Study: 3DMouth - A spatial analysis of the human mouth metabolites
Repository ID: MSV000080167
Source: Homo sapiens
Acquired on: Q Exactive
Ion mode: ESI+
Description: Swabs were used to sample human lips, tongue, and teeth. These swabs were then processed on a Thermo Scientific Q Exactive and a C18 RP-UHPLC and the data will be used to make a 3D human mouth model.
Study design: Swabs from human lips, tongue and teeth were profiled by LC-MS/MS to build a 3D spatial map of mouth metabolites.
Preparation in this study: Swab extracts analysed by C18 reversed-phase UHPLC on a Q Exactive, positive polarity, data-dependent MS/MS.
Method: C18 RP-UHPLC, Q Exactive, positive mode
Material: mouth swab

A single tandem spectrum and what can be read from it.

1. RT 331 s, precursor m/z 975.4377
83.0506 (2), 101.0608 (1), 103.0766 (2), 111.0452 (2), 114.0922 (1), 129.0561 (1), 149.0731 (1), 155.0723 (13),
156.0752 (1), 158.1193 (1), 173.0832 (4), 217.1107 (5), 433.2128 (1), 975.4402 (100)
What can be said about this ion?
Ion formula probably C44H72NaO22+. Another ion of the same compound would help confirm this.
